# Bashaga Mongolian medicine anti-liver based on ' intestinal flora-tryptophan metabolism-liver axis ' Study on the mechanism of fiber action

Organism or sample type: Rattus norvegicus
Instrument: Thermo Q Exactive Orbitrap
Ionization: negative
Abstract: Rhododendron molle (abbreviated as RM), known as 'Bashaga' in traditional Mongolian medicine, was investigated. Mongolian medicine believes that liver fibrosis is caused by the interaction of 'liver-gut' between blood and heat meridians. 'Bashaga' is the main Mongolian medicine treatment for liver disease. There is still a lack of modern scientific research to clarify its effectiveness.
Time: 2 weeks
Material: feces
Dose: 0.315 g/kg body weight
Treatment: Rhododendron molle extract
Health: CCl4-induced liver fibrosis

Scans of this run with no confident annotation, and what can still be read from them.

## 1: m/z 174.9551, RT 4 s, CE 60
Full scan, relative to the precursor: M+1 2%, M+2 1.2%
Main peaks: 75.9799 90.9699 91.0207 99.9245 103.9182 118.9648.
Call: Reads as inorganic or metal-containing ion. Estimated probability 0.80.

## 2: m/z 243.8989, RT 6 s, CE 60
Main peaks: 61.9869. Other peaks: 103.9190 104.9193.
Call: Reads as inorganic or metal-containing ion. Estimated probability 0.80.

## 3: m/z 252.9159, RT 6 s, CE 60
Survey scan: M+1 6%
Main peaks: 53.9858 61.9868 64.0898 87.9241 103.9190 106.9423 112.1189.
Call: Reads as inorganic or metal-containing ion. Estimated probability 0.80.

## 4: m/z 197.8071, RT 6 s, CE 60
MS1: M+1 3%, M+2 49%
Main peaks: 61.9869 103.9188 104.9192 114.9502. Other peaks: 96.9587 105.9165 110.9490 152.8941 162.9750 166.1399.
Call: Reads as inorganic or metal-containing ion. Estimated probability 0.80.

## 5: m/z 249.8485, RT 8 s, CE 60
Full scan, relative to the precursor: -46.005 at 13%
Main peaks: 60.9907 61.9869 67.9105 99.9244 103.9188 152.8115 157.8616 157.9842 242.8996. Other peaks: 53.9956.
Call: Reads as inorganic or metal-containing ion. A better scan would help confirm this. Estimated probability 0.78.

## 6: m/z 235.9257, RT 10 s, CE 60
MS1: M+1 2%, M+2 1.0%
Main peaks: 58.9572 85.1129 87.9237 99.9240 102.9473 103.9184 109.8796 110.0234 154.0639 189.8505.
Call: Reads as inorganic or metal-containing ion. Estimated probability 0.65.

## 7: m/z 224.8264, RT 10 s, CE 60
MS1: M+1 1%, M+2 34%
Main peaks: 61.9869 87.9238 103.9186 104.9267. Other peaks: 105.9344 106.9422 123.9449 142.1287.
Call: Reads as inorganic or metal-containing ion. Estimated probability 0.80.

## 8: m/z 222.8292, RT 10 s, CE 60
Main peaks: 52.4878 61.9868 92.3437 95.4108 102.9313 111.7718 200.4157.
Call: Reads as inorganic or metal-containing ion. A better scan would help confirm this. Estimated probability 0.78.

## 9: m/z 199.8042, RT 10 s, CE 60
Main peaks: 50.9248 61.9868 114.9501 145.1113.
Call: Reads as inorganic or metal-containing ion. Estimated probability 0.65.

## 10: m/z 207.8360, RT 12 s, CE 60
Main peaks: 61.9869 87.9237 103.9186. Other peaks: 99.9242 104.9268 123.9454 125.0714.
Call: Reads as inorganic or metal-containing ion. Estimated probability 0.80. The spectrum may be mixed.

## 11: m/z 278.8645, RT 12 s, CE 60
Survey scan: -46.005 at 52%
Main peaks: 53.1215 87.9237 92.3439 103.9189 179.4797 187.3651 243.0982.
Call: Reads as inorganic or metal-containing ion. A better scan would help confirm this. Estimated probability 0.78.

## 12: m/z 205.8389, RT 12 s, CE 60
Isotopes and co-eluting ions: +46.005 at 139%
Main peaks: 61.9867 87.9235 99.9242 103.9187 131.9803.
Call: Reads as inorganic or metal-containing ion. A better scan would help confirm this. Estimated probability 0.78.

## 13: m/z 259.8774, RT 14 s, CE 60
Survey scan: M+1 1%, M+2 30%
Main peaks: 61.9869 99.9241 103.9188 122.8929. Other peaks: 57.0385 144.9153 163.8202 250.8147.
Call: Reads as inorganic or metal-containing ion. Estimated probability 0.80.

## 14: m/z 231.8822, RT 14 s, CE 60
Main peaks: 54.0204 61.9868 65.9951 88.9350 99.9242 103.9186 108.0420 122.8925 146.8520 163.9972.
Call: Reads as inorganic or metal-containing ion. A better scan would help confirm this. Estimated probability 0.78.

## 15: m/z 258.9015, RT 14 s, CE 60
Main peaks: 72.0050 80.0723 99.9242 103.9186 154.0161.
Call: Reads as inorganic or metal-containing ion. A better scan would help confirm this. Estimated probability 0.78.

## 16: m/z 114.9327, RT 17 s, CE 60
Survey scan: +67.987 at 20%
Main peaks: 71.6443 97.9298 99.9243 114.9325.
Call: Reads as inorganic or metal-containing ion. A better scan would help confirm this. Estimated probability 0.78.

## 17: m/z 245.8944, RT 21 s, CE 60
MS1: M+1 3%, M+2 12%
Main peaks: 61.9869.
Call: Reads as inorganic or metal-containing ion. A better scan would help confirm this. Estimated probability 0.78.

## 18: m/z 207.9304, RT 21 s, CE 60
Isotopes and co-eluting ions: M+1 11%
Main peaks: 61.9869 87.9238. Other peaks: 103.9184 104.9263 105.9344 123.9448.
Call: Reads as inorganic or metal-containing ion. Estimated probability 0.80.

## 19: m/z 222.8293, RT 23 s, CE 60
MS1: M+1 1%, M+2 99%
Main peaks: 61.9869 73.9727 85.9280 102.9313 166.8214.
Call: Reads as inorganic or metal-containing ion. A better scan would help confirm this. Estimated probability 0.78.

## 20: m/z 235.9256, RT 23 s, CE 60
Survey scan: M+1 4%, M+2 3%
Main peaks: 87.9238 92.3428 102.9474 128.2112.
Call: Reads as inorganic or metal-containing ion. A better scan would help confirm this. Estimated probability 0.78.

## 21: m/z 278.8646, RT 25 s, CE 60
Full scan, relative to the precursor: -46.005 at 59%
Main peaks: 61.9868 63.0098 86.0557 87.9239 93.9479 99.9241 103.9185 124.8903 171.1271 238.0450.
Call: Reads as inorganic or metal-containing ion. Estimated probability 0.80.

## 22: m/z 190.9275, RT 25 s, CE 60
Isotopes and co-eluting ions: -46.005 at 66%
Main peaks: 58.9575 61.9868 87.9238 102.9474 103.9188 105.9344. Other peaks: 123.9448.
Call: Reads as inorganic or metal-containing ion. Estimated probability 0.80.

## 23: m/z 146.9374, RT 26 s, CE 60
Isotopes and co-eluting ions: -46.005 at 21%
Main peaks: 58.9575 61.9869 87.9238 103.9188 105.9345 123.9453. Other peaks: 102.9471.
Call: Reads as inorganic or metal-containing ion. Estimated probability 0.80.

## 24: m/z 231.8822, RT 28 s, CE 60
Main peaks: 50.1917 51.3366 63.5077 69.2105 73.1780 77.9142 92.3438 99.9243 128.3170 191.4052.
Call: Reads as inorganic or metal-containing ion. A better scan would help confirm this. Estimated probability 0.78.

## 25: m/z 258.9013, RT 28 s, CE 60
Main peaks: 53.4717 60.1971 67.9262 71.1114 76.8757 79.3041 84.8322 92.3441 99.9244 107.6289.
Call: Reads as inorganic or metal-containing ion. A better scan would help confirm this. Estimated probability 0.78.

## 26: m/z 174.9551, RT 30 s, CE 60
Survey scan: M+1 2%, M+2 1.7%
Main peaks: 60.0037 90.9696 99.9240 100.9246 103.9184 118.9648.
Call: Reads as inorganic or metal-containing ion. Estimated probability 0.80.

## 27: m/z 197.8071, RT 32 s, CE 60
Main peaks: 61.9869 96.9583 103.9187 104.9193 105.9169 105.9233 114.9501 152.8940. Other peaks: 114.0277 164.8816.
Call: Reads as inorganic or metal-containing ion. Estimated probability 0.80.

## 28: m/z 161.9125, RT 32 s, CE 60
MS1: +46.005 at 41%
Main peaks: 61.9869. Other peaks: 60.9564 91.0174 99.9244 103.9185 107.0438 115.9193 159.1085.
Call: Reads as inorganic or metal-containing ion. Estimated probability 0.80.

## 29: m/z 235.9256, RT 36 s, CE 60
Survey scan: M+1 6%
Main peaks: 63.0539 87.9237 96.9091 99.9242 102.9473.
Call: Reads as inorganic or metal-containing ion. Estimated probability 0.65.

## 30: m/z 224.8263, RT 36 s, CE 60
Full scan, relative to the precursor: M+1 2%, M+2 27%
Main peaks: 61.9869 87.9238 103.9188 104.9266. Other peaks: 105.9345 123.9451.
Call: Reads as inorganic or metal-containing ion. Estimated probability 0.80.

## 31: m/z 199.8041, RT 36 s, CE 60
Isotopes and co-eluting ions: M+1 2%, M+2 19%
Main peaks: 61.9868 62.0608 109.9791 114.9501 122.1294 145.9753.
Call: Reads as inorganic or metal-containing ion. Estimated probability 0.80.

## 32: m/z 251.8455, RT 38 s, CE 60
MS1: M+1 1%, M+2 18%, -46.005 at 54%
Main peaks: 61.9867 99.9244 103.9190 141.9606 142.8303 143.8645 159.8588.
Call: Reads as inorganic or metal-containing ion. Estimated probability 0.80.

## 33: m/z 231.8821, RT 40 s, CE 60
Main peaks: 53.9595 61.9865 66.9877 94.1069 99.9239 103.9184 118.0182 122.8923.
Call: Reads as inorganic or metal-containing ion. A better scan would help confirm this. Estimated probability 0.78.

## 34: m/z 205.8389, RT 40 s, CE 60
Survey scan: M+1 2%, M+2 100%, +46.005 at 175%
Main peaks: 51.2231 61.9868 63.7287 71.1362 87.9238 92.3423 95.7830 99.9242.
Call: Reads as inorganic or metal-containing ion. A better scan would help confirm this. Estimated probability 0.78.
